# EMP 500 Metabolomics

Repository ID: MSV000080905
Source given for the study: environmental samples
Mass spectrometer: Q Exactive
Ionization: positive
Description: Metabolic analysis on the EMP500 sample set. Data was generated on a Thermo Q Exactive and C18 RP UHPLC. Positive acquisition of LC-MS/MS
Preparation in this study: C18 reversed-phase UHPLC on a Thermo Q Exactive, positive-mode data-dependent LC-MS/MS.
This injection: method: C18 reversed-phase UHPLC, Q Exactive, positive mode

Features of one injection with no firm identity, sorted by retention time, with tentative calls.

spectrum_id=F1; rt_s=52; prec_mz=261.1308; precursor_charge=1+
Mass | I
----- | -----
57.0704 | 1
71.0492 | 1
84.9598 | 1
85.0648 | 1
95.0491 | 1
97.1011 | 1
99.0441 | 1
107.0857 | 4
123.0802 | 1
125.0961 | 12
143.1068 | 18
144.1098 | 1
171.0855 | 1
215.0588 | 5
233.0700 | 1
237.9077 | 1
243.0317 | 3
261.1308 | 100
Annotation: [M+Na]+ of C10H22O6, probably pentaethylene glycol, OCCOCCOCCOCCOCCO. This ion alone may not settle the call.
Fragment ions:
m/z 57.0704 C4H9+
m/z 71.0492 C4H7O+
m/z 85.0648 C5H9O+
m/z 95.0491 C6H7O+
m/z 97.1011 C7H13+
m/z 99.0441 C5H7O2+
m/z 107.0857 C8H11+
m/z 123.0802 C8H11O+
m/z 125.0961 C8H13O+
m/z 143.1068 C8H15O2+
m/z 261.1308 precursor

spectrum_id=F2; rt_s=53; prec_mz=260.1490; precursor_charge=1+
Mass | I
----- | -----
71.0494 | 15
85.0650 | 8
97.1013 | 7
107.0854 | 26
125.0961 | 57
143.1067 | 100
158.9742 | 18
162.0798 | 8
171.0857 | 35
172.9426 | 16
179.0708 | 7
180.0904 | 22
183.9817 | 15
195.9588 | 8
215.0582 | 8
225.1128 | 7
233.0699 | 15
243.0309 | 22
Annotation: Tentative composition C12H22NO5+. A better scan would help confirm this.
Fragment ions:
m/z 71.0494 C4H7O+
m/z 85.0650 C5H9O+
m/z 97.1013 C7H13+
m/z 107.0854 C8H11+
m/z 125.0961 C8H13O+
m/z 143.1067 C8H15O2+
m/z 179.0708 C10H11O3+ (C2H11NO2 lost)
m/z 225.1128 C12H17O4+ (H2O + NH3 lost)

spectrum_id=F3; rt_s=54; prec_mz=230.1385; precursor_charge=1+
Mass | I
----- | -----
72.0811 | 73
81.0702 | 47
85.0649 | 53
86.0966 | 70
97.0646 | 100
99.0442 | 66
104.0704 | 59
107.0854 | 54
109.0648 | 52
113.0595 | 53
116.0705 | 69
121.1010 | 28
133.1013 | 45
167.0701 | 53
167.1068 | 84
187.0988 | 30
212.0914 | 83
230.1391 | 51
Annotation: Tentative composition C11H20NO4+.
Fragment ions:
m/z 81.0702 C6H9+
m/z 85.0649 C5H9O+
m/z 97.0646 C6H9O+
m/z 99.0442 C5H7O2+
m/z 107.0854 C8H11+
m/z 109.0648 C7H9O+
m/z 113.0595 C6H9O2+
m/z 121.1010 C9H13+
m/z 133.1013 C10H13+ (CH7NO4 lost)
m/z 167.0701 C9H11O3+ (C2H9NO lost)
m/z 167.1068 C10H15O2+ (CH5NO2 lost)
m/z 230.1391 precursor

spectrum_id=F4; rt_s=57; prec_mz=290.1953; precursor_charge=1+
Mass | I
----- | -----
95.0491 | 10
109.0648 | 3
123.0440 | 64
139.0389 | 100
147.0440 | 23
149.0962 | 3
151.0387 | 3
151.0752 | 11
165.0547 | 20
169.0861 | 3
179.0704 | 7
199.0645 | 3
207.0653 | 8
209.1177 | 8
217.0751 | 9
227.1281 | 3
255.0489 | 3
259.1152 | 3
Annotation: Tentative composition C14H28NO5+. A better scan would help confirm this.
Fragment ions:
m/z 95.0491 C6H7O+
m/z 123.0440 C7H7O2+
m/z 139.0389 C7H7O3+
m/z 147.0440 C9H7O2+
m/z 151.0752 C9H11O2+
m/z 209.1177 C12H17O3+ (C2H11NO2 lost)

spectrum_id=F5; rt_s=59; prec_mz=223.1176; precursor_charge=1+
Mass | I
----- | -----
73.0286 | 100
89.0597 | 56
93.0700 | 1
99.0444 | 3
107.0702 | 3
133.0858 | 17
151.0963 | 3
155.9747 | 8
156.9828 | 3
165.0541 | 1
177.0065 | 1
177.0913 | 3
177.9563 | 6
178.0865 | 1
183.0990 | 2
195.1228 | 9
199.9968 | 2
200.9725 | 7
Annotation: Tentatively 2-[2-[2-(2-hydroxyethoxy)ethoxy]ethoxy]ethyl formate, O=COCCOCCOCCOCCO or a related isomer (C9H18O6, [M+H]+). Class: Carboxylic acids and derivatives.
Fragment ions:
m/z 73.0286 C3H5O2+
m/z 89.0597 C4H9O2+
m/z 133.0858 C6H13O3+ (C3H6O3 lost)
m/z 195.1228 C8H19O5+ (CO lost)
Structure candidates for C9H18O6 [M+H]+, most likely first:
2-[2-[2-(2-hydroxyethoxy)ethoxy]ethoxy]ethyl formate, O=COCCOCCOCCOCCO 44%
not listed 56%

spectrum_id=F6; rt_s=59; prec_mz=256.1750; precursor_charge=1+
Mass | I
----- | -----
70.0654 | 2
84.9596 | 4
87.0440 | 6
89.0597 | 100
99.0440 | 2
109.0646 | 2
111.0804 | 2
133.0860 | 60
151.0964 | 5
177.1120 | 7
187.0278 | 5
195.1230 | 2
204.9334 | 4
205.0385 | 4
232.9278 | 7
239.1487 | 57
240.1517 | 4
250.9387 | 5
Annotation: [M+NH4]+ of C10H22O6, probably pentaethylene glycol, OCCOCCOCCOCCOCCO.
Fragment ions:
m/z 87.0440 C4H7O2+
m/z 89.0597 C4H9O2+
m/z 133.0860 C6H13O3+
m/z 151.0964 C6H15O4+
m/z 177.1120 C8H17O4+ (C2H9NO2 lost)
m/z 239.1487 C10H23O6+ (NH3 lost)
Structure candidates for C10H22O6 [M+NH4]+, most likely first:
pentaethylene glycol, OCCOCCOCCOCCOCCO 89%
not listed 11%

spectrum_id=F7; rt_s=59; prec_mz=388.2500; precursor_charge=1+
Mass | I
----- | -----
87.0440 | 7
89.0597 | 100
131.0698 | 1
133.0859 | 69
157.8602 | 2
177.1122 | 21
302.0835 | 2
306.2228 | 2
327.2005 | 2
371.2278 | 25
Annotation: Fragments with one fitting formula: 133.0859 C6H13O3+, 89.0597 C4H9O2+, 87.0440 C4H7O2+. Candidate ion formulas, none certain: C20H38NO4S+ 0.32. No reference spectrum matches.

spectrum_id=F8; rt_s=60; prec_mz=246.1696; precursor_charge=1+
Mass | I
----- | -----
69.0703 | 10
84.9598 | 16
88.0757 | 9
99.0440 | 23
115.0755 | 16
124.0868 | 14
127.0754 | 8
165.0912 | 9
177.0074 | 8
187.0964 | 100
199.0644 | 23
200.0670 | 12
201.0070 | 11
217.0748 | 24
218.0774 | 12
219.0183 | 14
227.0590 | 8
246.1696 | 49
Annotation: Ion formula C12H24NO4+; adduct and structure open. A better scan would help confirm this.
Fragment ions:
m/z 69.0703 C5H9+
m/z 88.0757 C4H10NO+
m/z 99.0440 C5H7O2+
m/z 115.0755 C6H11O2+
m/z 127.0754 C7H11O2+
m/z 165.0912 C10H13O2+ (C2H11NO2 lost)
m/z 187.0964 C9H15O4+ (C3H9N lost)
m/z 246.1696 precursor

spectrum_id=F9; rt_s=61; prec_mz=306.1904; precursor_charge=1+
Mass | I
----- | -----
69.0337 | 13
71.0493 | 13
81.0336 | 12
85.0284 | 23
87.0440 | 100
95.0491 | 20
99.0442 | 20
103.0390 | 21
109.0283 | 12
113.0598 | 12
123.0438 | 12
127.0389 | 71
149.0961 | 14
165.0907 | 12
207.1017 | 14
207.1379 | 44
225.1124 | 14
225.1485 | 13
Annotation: Ion C14H28NO6+, likely [M+NH4]+ of C14H24O6; structure open.
Fragment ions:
m/z 69.0337 C4H5O+
m/z 71.0493 C4H7O+
m/z 81.0336 C5H5O+
m/z 85.0284 C4H5O2+
m/z 87.0440 C4H7O2+
m/z 95.0491 C6H7O+
m/z 99.0442 C5H7O2+
m/z 103.0390 C4H7O3+
m/z 109.0283 C6H5O2+
m/z 113.0598 C6H9O2+
m/z 123.0438 C7H7O2+
m/z 127.0389 C6H7O3+
m/z 149.0961 C10H13O+
m/z 165.0907 C10H13O2+
m/z 207.1017 C12H15O3+ (C2H13NO3 lost)
m/z 207.1379 C13H19O2+ (CH9NO4 lost)
m/z 225.1124 C12H17O4+ (C2H11NO2 lost)
m/z 225.1485 C13H21O3+ (CH7NO3 lost)

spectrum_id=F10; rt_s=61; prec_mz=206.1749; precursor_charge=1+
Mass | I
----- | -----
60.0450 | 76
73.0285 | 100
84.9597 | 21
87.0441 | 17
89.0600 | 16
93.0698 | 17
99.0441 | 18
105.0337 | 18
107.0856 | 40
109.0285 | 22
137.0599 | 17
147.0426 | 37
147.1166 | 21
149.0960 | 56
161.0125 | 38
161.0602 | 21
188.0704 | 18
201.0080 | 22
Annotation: Tentative composition C10H24NO3+.

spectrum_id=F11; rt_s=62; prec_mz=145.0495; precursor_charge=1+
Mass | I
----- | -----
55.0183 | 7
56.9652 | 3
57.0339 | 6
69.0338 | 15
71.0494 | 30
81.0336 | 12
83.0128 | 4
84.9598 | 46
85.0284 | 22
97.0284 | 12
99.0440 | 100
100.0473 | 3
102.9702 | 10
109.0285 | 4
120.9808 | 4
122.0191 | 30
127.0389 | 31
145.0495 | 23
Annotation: Tentative composition C6H9O4+.
Fragment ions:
m/z 55.0183 C3H3O+ (C3H6O3 lost)
m/z 57.0339 C3H5O+ (C3H4O3 lost)
m/z 69.0338 C4H5O+ (C2H4O3 lost)
m/z 71.0494 C4H7O+ (C2H2O3 lost)
m/z 81.0336 C5H5O+ (CH2O2 + H2O lost)
m/z 85.0284 C4H5O2+ (C2H4O2 lost)
m/z 97.0284 C5H5O2+ (CH4O2 lost)
m/z 99.0440 C5H7O2+ (CH2O2 lost)
m/z 127.0389 C6H7O3+ (H2O lost)
m/z 145.0495 precursor

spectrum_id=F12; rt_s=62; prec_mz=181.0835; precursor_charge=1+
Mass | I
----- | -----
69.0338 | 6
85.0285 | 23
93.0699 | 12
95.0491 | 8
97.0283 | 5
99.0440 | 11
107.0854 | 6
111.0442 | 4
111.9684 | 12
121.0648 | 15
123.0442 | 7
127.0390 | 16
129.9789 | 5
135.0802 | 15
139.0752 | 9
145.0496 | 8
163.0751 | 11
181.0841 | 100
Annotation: Fragments with one fitting formula: 123.0442 C7H7O2+, 111.0442 C6H7O2+, 99.0440 C5H7O2+, 85.0285 C4H5O2+, 69.0338 C4H5O+. Candidate ion formulas, none certain: C8H14NaO3+ 0.18. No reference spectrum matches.

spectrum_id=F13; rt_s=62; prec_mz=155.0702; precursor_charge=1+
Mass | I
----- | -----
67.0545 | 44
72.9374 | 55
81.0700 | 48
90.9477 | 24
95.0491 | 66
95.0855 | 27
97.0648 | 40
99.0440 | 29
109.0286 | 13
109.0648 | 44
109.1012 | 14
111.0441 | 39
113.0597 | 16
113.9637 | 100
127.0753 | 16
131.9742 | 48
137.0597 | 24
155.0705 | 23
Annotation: Ion formula C8H11O3+; adduct and structure open.
Fragment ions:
m/z 67.0545 C5H7+ (C3H4O3 lost)
m/z 81.0700 C6H9+ (C2H2O3 lost)
m/z 95.0491 C6H7O+ (C2H4O2 lost)
m/z 97.0648 C6H9O+ (C2H2O2 lost)
m/z 99.0440 C5H7O2+ (C3H4O lost)
m/z 109.0286 C6H5O2+ (C2H6O lost)
m/z 109.0648 C7H9O+ (CH2O2 lost)
m/z 111.0441 C6H7O2+ (C2H4O lost)
m/z 113.0597 C6H9O2+ (C2H2O lost)
m/z 127.0753 C7H11O2+ (CO lost)
m/z 137.0597 C8H9O2+ (H2O lost)
m/z 155.0705 precursor

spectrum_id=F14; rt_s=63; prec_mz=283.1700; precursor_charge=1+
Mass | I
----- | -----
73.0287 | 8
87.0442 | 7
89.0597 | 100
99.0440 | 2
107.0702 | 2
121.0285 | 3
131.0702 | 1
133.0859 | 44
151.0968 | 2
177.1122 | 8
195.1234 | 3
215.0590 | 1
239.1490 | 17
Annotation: Fragments with one fitting formula: 133.0859 C6H13O3+, 89.0597 C4H9O2+, 87.0442 C4H7O2+, 73.0287 C3H5O2+. Formula: undetermined. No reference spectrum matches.

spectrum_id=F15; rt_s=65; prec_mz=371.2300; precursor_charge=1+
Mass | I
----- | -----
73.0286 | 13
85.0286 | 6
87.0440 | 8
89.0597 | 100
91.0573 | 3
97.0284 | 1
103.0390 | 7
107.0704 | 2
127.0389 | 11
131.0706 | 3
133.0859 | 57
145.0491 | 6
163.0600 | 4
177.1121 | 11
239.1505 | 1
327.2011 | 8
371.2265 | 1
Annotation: [M+H]+ of C16H34O9; probably Octaethylene glycol, OCCOCCOCCOCCOCCOCCOCCOCCO or a near isomer.
Fragment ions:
m/z 73.0286 C3H5O2+
m/z 85.0286 C4H5O2+
m/z 87.0440 C4H7O2+
m/z 89.0597 C4H9O2+
m/z 103.0390 C4H7O3+
m/z 127.0389 C6H7O3+
m/z 133.0859 C6H13O3+
m/z 145.0491 C6H9O4+
m/z 177.1121 C8H17O4+
m/z 327.2011 C14H31O8+ (C2H4O lost)
m/z 371.2265 precursor
Structure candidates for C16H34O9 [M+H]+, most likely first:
Octaethylene glycol, OCCOCCOCCOCCOCCOCCOCCOCCO 45%
not listed 55%
